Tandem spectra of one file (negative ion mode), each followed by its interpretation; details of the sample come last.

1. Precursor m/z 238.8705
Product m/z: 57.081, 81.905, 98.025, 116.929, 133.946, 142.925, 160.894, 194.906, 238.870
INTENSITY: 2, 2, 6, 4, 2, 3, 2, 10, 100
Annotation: Reads as inorganic or metal-containing ion. (p = 0.80). Elutes at 2.4 min. Energy setting: 30.

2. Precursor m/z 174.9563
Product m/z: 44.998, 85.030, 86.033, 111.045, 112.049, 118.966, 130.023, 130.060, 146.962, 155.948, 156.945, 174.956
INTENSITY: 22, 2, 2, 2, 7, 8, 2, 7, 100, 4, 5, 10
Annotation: Reads as inorganic or metal-containing ion. This scan alone may not settle the call. (p = 0.78). Elutes at 2.4 min. Energy setting: 30.

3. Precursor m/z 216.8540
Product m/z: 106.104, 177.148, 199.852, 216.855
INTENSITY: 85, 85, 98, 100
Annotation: Reads as inorganic or metal-containing ion. This scan alone may not settle the call. (p = 0.78). Elutes at 2.4 min. Energy setting: 30.

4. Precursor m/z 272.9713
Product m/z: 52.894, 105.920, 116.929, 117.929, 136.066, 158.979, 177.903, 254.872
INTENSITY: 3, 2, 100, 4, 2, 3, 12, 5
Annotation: Reads as inorganic or metal-containing ion. (p = 0.80) The spectrum may be mixed. Elutes at 2.5 min. Energy setting: 30.

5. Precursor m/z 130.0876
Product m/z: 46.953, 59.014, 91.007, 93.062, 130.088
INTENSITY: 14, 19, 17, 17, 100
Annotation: Likely formula C6H13NO2 ([M-H]-, ion C6H12NO2-). Elutes at 2.4 min. Energy setting: 30.

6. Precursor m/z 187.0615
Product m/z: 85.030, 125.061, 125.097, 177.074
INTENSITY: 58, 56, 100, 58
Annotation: Likely formula C8H12O5 ([M-H]-, ion C8H11O5-). Elutes at 2.5 min. Energy setting: 30.

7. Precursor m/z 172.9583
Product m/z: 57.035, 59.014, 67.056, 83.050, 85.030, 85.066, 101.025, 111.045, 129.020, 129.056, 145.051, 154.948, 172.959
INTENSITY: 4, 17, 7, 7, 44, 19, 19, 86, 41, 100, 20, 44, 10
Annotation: Precursor loses H2O to 154.948. The spectrum may be mixed. Elutes at 2.5 min. Energy setting: 30.

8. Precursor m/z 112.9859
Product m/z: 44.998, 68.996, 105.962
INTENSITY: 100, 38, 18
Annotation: Likely formula C2HF3O2 ([M-H]-, ion C2F3O2-). Much of the strong signal is not assigned to this ion. Elutes at 2.5 min. Energy setting: 30.

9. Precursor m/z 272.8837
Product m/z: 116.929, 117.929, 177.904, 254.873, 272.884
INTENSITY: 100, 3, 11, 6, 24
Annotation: Reads as inorganic or metal-containing ion. (p = 0.80). Elutes at 2.5 min. Energy setting: 30.

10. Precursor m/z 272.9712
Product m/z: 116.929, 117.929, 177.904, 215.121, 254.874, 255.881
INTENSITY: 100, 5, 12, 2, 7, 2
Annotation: Reads as inorganic or metal-containing ion. (p = 0.80) The spectrum may be mixed. Elutes at 2.4 min. Energy setting: 30.

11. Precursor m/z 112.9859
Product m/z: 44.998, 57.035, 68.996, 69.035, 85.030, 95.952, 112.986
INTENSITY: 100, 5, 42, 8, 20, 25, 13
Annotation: The ion is C2F3O2-. Much of the strong signal is not assigned to this ion. Elutes at 2.4 min. Energy setting: 30.

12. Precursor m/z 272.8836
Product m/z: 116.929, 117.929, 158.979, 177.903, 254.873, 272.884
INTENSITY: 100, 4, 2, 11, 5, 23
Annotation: Reads as inorganic or metal-containing ion. (p = 0.80). Elutes at 2.4 min. Energy setting: 30.

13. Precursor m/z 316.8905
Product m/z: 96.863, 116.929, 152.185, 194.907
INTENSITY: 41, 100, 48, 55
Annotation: Reads as inorganic or metal-containing ion. (p = 0.65). Elutes at 2.5 min. Energy setting: 30.

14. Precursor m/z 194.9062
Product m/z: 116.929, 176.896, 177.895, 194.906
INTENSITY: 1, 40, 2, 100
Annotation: Reads as inorganic or metal-containing ion. (p = 0.80). Elutes at 2.4 min. Energy setting: 30.

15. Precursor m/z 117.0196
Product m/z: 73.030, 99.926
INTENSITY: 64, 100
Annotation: [M-H]- of C4H6O4, probably Succinic acid, O=C(O)CCC(=O)O. The spectrum may be mixed. Elutes at 2.4 min. Energy setting: 30.

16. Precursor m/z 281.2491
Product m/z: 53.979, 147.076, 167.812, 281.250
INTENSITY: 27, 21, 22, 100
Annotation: The ion is C18H33O2-. Elutes at 2.5 min. Energy setting: 30.

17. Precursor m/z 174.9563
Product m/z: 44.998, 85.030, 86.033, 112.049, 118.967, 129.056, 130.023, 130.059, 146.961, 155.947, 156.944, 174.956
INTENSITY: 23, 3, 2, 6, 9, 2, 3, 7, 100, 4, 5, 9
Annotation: Reads as inorganic or metal-containing ion. This scan alone may not settle the call. (p = 0.78). Elutes at 2.4 min. Energy setting: 30.

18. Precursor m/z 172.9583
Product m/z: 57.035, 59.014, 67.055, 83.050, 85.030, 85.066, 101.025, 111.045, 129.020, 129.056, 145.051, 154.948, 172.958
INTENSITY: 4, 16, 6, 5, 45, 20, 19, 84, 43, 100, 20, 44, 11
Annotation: Precursor loses H2O to 154.948. The spectrum may be mixed. Elutes at 2.4 min. Energy setting: 30.

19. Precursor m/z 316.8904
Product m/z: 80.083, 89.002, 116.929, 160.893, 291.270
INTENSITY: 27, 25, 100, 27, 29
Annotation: Reads as inorganic or metal-containing ion. This scan alone may not settle the call. (p = 0.78). Elutes at 2.4 min. Energy setting: 30.

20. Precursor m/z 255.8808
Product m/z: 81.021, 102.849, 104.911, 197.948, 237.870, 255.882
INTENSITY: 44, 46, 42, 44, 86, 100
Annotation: Reads as inorganic or metal-containing ion. (p = 0.65) The spectrum may be mixed. Elutes at 2.5 min. Energy setting: 30.

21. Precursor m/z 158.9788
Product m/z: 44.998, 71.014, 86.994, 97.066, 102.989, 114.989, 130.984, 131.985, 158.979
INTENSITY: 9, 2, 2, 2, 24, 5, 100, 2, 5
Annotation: Probably not a sample metabolite as such: magnesium adduct ion, MgC3H3O6-. (p = 0.86). Elutes at 2.4 min. Energy setting: 30.

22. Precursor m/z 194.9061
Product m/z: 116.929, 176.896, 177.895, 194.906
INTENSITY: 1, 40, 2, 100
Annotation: Reads as inorganic or metal-containing ion. (p = 0.80). Elutes at 2.4 min. Energy setting: 30.

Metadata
Acquired on: Thermo Orbitrap Exploris 120
Run details: material: sterilized milk culture; treatment: psychrophilic isolate inoculated, 6.5 C for 10 days; strain: isolate B61; method: negative ion mode; group: psychrophile; chromatography: Reversed phase; ACQUITY UPLC HSS T3 (150 x 2.1mm,1.8um)
Project: Community structure and metabolite profiles of psychrophiles and thermophiles in bovine raw milk from arid inland areas
Repository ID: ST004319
